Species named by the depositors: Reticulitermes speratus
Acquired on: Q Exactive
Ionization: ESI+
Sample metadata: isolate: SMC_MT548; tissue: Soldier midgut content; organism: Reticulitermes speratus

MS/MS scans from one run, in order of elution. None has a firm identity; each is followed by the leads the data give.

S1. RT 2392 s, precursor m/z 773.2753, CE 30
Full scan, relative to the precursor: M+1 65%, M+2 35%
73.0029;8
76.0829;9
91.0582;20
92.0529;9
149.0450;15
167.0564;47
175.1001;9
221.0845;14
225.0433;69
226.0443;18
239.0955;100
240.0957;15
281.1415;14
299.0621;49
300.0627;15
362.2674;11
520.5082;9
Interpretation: Reads as siloxane background ion.

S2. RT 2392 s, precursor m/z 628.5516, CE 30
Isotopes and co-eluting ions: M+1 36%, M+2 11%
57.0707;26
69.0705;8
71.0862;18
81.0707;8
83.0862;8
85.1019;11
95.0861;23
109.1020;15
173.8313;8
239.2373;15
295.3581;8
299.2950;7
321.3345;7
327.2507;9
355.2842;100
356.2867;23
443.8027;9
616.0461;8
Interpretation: Ion formula C37H74NO6+; adduct and structure open.

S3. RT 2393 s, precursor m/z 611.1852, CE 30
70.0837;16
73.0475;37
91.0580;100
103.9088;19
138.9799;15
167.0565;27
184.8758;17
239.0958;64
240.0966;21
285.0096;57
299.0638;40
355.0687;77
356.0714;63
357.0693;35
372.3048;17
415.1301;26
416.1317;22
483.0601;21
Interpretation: Reads as siloxane background ion. The spectrum may be mixed.

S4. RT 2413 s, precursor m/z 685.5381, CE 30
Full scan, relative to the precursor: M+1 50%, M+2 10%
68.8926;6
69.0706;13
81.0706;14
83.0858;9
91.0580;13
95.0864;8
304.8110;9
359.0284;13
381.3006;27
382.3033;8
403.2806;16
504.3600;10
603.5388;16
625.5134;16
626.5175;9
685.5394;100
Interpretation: Ion formula probably C41H74NaO6+.

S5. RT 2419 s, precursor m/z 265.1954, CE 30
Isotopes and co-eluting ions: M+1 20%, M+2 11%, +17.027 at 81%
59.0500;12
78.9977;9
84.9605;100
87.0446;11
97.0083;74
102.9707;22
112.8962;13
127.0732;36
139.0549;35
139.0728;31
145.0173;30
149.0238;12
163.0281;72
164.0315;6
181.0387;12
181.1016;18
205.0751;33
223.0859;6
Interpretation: Formula: undetermined. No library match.

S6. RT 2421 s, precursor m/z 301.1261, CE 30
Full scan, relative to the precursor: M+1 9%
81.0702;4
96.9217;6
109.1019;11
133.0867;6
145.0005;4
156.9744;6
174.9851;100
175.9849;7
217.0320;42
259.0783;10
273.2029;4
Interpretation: Formula candidates: C12H22NaO7+, score 0.27; C18H21O2S+, score 0.16. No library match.

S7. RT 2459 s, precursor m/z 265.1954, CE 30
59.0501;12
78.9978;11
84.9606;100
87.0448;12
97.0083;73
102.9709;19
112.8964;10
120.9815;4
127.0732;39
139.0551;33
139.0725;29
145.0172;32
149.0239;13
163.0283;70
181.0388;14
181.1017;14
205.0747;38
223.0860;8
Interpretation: Formula: undetermined. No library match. The spectrum may be mixed.

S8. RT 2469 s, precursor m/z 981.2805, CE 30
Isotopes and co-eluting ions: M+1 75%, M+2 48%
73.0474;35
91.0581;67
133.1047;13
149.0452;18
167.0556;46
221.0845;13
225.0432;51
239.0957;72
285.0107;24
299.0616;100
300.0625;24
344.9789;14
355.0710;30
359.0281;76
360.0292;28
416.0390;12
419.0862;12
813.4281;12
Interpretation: Reads as siloxane background ion.

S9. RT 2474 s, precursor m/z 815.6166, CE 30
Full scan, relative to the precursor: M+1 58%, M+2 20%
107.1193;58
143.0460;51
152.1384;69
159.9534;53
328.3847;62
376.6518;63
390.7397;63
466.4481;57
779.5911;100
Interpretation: Ion formula probably C48H88KO7+. This ion alone may not settle the call. Much of the strong signal is not assigned to this ion.

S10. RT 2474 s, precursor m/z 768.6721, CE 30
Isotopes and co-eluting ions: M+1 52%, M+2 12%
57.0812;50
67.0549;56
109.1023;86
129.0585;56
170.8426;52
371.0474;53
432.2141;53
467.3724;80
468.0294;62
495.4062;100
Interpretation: Ion formula C46H90NO7+; adduct and structure open. A better scan would help confirm this.

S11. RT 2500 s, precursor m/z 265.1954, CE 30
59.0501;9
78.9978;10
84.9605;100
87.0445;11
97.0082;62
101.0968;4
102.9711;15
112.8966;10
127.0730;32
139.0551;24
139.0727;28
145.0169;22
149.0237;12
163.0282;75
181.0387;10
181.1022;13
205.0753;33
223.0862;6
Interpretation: Formula: undetermined. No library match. The spectrum may be mixed.

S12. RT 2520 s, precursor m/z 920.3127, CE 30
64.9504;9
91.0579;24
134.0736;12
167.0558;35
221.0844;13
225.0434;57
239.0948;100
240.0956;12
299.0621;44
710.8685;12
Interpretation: Reads as siloxane background ion.

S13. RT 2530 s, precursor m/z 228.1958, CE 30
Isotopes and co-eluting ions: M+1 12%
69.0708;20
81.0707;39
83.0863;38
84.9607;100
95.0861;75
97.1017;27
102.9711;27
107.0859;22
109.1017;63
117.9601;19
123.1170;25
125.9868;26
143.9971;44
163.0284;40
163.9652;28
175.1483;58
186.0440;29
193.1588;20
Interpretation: Ion formula C13H26NO2+; adduct and structure open.
Peaks:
  69.0708 C5H9+ (C8H17NO2 lost)
  81.0707 C6H9+ (C7H17NO2 lost)
  83.0863 C6H11+ (C7H15NO2 lost)
  95.0861 C7H11+ (C6H15NO2 lost)
  97.1017 C7H13+ (C6H13NO2 lost)
  107.0859 C8H11+ (C5H15NO2 lost)
  109.1017 C8H13+ (C5H13NO2 lost)
  123.1170 C9H15+ (C4H11NO2 lost)
  175.1483 C13H19+ (2 H2O + NH3 lost)
  193.1588 C13H21O+ (H2O + NH3 lost)

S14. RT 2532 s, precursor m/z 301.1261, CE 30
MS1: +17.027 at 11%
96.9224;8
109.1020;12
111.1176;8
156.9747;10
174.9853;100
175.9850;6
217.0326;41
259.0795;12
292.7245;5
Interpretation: Precursor loses C3H6 to 259.0795. Formula candidates: C12H22NaO7+, score 0.34; C18H21O2S+, score 0.16. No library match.

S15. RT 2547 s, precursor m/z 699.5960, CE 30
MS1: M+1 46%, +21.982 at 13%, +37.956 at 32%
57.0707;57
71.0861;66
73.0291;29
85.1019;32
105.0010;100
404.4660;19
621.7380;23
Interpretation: C42H83O5S+; most likely C42H82O5S as [M+H]+. No structure assigned. Likely class: Carboxylic acids and derivatives.
Peaks:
  57.0707 C4H9+
  71.0861 C5H11+
  73.0291 C3H5O2+
  85.1019 C6H13+
  105.0010 C3H5O2S+
Candidates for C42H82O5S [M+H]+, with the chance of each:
  0.30 octadecyl 3-(3-octadecoxy-3-oxopropyl)sulfinylpropanoate, CCCCCCCCCCCCCCCCCCOC(=O)CCS(=O)CCC(=O)OCCCCCCCCCCCCCCCCCC
  0.03 CC(C)CCCCCCCCCCCCCCCOC(=O)CC[S+]([O-])CCC(=O)OCCCCCCCCCCCCCCCC(C)C (in silico)
  0.67 none of these

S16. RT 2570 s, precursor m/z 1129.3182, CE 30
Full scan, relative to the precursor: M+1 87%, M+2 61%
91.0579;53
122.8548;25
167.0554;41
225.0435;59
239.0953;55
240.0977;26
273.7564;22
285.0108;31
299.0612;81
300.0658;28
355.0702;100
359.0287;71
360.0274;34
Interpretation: Reads as siloxane background ion.

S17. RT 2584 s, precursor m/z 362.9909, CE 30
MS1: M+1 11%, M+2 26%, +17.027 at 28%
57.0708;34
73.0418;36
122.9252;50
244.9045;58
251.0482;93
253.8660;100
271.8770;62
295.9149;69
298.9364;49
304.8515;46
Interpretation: Reads as inorganic or metal-containing ion.

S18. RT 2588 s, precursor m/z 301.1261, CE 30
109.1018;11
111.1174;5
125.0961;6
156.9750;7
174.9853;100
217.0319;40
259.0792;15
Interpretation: Precursor loses C3H6 to 259.0792. Formula candidates: C12H22NaO7+, score 0.36; C18H21O2S+, score 0.20. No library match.

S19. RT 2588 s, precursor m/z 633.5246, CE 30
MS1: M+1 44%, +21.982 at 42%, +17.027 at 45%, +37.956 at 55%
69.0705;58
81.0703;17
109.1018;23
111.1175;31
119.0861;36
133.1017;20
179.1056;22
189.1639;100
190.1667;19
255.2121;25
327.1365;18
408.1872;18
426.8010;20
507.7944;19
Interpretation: Formula candidates: C43H69O3+, score 0.87. If right, neutral C43H68O3, [M+H]+. If C43H69O3+: fragments: 255.2121 C19H27+, 189.1639 C14H21+, 133.1017 C10H13+, 119.0861 C9H11+, 111.1175 C8H15+, 109.1018 C8H13+, 81.0703 C6H9+, 69.0705 C5H9+. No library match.

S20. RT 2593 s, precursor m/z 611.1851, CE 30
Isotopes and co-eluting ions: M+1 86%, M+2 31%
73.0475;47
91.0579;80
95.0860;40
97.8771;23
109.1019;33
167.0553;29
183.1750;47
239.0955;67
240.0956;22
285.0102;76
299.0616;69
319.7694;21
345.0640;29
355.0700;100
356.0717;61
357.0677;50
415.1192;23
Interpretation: Reads as siloxane background ion.

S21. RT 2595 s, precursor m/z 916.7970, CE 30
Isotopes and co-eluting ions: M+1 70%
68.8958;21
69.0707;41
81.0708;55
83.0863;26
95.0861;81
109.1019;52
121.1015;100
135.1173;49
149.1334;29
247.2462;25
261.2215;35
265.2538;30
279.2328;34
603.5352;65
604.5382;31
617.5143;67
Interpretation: Ion formula probably C57H106NO7+.
Peaks:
  69.0707 C5H9+
  81.0708 C6H9+
  83.0863 C6H11+
  95.0861 C7H11+
  109.1019 C8H13+
  121.1015 C9H13+
  135.1173 C10H15+
  149.1334 C11H17+
  261.2215 C18H29O+
  265.2538 C18H33O+
  279.2328 C18H31O2+
  603.5352 C39H71O4+
  617.5143 C39H69O5+

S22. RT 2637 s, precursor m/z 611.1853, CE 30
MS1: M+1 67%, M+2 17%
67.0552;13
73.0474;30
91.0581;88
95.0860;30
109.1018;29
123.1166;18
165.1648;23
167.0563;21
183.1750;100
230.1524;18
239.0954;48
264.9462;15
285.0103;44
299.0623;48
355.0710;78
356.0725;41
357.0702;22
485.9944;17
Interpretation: Reads as siloxane background ion.

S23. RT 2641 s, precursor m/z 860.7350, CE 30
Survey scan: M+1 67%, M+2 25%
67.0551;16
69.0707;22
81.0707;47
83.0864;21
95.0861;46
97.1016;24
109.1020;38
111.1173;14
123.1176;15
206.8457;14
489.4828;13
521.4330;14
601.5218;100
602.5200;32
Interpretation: Formula: undetermined. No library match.

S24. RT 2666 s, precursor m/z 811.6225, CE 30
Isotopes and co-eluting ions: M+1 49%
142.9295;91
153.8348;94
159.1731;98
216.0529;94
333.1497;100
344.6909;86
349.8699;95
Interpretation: Ion formula probably C49H88KO6+. This ion alone may not settle the call. Much of the strong signal is not assigned to this ion.

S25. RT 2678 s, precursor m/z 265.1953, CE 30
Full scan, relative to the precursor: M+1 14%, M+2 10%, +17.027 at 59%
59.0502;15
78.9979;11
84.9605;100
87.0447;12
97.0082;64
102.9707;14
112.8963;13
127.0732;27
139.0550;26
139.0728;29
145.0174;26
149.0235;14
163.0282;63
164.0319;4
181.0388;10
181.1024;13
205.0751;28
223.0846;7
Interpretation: Formula: undetermined. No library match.
